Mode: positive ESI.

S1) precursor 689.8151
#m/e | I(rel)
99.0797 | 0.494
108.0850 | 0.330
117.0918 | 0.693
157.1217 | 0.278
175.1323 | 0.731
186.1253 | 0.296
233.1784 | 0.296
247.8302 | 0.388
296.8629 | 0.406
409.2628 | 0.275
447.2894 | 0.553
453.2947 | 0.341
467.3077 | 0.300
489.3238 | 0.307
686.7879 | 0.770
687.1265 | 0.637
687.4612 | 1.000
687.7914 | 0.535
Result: Formula: undetermined. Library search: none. RT 562 s.

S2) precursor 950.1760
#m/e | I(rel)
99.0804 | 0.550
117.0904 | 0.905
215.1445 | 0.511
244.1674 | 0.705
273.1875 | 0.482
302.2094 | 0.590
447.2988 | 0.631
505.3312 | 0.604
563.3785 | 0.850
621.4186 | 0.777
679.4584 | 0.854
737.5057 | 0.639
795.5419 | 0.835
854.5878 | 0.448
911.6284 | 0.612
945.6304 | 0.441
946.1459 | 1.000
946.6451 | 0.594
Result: Fragments with one fitting formula: 99.0804 C6H11O+. Formula: undetermined. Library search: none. RT 563 s.

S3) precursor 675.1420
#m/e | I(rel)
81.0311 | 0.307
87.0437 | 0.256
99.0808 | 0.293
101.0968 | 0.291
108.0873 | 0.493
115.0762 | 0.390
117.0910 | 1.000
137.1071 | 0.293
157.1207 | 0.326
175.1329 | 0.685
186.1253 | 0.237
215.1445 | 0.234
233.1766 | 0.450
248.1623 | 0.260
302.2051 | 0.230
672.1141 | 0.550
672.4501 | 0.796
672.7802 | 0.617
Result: Fragments with one fitting formula: 137.1071 C8H13N2+, 117.0910 C6H13O2+, 99.0808 C6H11O+, 87.0437 C4H7O2+. Formula: undetermined. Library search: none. RT 564 s.

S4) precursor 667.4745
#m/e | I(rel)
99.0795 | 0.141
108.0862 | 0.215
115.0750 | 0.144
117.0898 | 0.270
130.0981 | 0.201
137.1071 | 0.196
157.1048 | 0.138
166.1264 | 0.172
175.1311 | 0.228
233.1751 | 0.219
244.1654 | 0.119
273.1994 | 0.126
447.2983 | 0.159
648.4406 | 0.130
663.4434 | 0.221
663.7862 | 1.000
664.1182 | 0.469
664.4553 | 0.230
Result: Fragments with one fitting formula: 137.1071 C8H13N2+, 115.0750 C6H11O2+. Formula: undetermined. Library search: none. RT 564 s.

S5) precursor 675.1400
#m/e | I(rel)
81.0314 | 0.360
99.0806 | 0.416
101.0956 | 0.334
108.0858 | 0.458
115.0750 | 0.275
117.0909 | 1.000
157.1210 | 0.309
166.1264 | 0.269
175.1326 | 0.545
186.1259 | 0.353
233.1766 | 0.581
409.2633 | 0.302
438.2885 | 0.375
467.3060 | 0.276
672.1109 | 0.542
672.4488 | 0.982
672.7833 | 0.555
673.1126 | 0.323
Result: Fragments with one fitting formula: 117.0909 C6H13O2+, 115.0750 C6H11O2+, 99.0806 C6H11O+. Formula: undetermined. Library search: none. RT 564 s.

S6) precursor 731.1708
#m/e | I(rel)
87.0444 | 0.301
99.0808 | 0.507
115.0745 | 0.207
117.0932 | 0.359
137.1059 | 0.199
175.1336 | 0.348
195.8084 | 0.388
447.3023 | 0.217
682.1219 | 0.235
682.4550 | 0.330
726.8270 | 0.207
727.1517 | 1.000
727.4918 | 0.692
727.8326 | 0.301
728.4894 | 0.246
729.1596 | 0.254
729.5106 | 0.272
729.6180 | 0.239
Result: Fragments with one fitting formula: 99.0808 C6H11O+, 87.0444 C4H7O2+. Formula: undetermined. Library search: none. RT 566 s.

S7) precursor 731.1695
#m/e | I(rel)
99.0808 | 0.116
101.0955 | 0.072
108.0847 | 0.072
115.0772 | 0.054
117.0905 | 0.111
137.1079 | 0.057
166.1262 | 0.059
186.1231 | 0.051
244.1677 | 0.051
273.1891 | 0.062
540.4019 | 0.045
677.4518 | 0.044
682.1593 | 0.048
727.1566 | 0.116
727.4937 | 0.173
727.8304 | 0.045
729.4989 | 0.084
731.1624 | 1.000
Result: Fragments with one fitting formula: 99.0808 C6H11O+. Formula: undetermined. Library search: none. RT 567 s.

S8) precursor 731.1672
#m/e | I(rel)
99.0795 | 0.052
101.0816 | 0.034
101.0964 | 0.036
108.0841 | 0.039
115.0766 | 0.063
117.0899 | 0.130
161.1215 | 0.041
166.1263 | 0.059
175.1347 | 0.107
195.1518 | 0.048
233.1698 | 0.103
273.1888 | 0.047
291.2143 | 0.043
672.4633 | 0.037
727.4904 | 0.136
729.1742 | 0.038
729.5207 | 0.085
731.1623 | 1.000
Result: Fragments with one fitting formula: 101.0964 C6H13O+, 101.0816 C3H9N4+. Formula: undetermined. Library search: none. RT 567 s.

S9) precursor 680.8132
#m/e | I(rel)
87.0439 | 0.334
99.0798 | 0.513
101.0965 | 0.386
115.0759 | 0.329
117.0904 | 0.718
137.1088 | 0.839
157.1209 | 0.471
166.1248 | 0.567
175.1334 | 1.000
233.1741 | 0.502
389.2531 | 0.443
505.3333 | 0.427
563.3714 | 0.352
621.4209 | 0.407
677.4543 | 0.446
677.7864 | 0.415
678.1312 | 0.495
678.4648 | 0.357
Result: Fragments with one fitting formula: 101.0965 C6H13O+, 87.0439 C4H7O2+. Formula: undetermined. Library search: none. RT 567 s.

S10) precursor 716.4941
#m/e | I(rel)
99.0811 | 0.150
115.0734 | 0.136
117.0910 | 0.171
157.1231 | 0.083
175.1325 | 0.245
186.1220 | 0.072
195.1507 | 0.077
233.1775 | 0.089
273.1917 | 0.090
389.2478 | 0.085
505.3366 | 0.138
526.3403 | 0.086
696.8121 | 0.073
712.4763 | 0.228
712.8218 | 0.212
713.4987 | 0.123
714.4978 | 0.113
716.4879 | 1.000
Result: Fragments with one fitting formula: 117.0910 C6H13O2+. Formula: undetermined. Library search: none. RT 568 s.

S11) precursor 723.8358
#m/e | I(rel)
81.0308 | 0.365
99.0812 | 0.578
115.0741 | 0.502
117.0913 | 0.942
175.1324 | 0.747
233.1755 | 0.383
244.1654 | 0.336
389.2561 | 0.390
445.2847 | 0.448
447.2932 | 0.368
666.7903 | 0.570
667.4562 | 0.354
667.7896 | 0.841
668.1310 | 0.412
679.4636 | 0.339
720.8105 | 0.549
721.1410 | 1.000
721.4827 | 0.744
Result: Fragments with one fitting formula: 117.0913 C6H13O2+. Formula: undetermined. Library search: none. RT 569 s.

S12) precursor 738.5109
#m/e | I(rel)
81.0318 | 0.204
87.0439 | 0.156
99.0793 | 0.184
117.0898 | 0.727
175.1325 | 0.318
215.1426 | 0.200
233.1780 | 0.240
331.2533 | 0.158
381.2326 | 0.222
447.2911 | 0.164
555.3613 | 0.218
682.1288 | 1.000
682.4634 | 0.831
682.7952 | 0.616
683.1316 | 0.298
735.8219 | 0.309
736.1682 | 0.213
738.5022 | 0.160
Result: Fragments with one fitting formula: 87.0439 C4H7O2+. Formula: undetermined. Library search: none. RT 569 s.

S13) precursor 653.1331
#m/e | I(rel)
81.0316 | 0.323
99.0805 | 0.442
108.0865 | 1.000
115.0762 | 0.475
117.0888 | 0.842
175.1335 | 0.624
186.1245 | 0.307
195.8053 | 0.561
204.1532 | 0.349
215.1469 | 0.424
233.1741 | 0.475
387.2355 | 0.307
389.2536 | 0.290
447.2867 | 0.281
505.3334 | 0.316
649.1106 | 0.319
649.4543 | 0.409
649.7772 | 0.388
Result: Fragments with one fitting formula: 99.0805 C6H11O+. Formula: undetermined. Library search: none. RT 570 s.

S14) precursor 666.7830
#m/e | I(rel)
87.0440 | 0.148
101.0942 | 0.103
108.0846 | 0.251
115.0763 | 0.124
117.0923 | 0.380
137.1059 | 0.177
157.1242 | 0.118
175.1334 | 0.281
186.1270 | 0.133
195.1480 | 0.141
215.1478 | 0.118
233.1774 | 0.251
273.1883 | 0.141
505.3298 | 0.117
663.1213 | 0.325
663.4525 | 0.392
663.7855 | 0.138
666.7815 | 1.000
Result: Fragments with one fitting formula: 87.0440 C4H7O2+. Formula: undetermined. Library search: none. RT 570 s.

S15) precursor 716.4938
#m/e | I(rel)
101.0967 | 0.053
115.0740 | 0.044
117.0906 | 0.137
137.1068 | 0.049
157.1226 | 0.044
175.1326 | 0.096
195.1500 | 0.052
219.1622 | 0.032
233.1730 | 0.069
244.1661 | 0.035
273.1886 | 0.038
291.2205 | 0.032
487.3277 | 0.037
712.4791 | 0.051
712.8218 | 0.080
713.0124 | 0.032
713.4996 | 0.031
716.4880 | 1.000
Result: Fragments with one fitting formula: 157.1226 C9H17O2+, 137.1068 C8H13N2+, 117.0906 C6H13O2+. Formula: undetermined. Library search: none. RT 571 s.

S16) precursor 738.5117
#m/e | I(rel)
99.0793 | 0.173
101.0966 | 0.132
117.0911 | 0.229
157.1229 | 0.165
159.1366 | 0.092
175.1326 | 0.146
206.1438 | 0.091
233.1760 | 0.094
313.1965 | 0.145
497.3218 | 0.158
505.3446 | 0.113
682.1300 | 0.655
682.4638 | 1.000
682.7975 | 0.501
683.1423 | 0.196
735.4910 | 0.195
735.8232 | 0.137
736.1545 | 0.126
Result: Fragments with one fitting formula: 117.0911 C6H13O2+, 101.0966 C6H13O+. Formula: undetermined. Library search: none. RT 571 s.

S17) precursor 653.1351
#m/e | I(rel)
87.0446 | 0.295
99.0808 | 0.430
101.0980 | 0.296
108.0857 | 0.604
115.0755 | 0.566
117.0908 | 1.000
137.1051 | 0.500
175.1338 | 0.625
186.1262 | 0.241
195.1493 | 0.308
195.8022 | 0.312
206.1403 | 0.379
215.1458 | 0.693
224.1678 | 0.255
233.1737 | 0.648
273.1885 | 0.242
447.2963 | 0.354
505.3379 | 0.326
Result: Fragments with one fitting formula: 117.0908 C6H13O2+, 115.0755 C6H11O2+, 99.0808 C6H11O+, 87.0446 C4H7O2+. Formula: undetermined. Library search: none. RT 571 s.

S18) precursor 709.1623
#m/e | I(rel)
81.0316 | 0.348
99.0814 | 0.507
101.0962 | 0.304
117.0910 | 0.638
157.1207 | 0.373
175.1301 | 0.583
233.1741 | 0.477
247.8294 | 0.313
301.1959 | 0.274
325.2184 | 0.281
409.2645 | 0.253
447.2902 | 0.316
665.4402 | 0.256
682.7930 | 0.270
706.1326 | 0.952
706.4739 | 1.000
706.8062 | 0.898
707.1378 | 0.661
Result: Fragments with one fitting formula: 117.0910 C6H13O2+, 101.0962 C6H13O+. Formula: undetermined. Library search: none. RT 572 s.

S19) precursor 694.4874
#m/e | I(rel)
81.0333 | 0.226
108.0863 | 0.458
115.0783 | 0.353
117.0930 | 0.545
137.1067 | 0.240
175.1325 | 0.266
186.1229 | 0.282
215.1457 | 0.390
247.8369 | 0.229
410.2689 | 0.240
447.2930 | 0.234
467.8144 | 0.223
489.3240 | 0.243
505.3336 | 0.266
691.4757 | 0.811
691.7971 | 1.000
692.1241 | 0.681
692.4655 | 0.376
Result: Fragments with one fitting formula: 137.1067 C8H13N2+, 81.0333 C5H5O+. Formula: undetermined. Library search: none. RT 574 s.

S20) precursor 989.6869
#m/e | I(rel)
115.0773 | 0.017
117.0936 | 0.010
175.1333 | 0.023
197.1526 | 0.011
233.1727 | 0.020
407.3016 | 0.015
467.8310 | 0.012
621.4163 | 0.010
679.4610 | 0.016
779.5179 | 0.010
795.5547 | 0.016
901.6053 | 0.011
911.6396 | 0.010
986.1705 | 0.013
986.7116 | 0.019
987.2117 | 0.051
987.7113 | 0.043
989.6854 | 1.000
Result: Mass differences fit C6H6 to 911.6396. Formula: undetermined. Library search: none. RT 574 s.

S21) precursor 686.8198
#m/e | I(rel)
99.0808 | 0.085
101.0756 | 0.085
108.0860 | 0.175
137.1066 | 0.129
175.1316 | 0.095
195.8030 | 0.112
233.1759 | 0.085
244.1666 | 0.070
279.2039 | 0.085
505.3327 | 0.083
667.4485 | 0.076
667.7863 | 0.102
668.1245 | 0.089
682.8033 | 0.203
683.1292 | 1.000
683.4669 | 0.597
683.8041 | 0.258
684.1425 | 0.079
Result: Fragments with one fitting formula: 137.1066 C8H13N2+, 99.0808 C6H11O+. Formula: undetermined. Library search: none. RT 576 s.

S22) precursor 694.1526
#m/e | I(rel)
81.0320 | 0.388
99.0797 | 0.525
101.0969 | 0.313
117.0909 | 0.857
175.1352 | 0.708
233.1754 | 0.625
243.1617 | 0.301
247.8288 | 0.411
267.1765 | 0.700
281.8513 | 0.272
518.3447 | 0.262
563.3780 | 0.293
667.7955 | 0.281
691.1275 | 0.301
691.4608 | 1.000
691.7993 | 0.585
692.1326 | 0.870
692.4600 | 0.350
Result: Fragments with one fitting formula: 117.0909 C6H13O2+. Formula: undetermined. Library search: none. RT 577 s.

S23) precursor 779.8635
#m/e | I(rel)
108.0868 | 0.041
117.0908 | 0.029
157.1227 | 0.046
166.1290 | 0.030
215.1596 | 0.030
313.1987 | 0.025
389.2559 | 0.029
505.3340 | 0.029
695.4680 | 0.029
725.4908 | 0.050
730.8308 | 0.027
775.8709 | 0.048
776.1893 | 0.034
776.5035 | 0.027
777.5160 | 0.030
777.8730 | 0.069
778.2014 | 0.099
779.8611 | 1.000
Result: Fragments with one fitting formula: 157.1227 C9H17O2+, 117.0908 C6H13O2+. Formula: undetermined. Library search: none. RT 577 s.

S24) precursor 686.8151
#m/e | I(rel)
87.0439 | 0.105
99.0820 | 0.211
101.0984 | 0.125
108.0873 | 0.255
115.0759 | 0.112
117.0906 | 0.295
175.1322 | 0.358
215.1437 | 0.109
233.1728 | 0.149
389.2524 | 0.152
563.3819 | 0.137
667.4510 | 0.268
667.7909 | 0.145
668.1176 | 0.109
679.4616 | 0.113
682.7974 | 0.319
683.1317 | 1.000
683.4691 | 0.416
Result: Fragments with one fitting formula: 87.0439 C4H7O2+. Formula: undetermined. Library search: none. RT 578 s.

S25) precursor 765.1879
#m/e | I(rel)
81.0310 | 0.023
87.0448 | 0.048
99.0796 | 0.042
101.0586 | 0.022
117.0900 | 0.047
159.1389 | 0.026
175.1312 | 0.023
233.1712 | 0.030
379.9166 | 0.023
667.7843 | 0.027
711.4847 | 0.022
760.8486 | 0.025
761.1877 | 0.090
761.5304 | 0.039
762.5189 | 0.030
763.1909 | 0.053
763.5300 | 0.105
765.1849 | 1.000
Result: Ion formula probably C32H38NaO20+. This scan alone may not settle the call. RT 578 s.
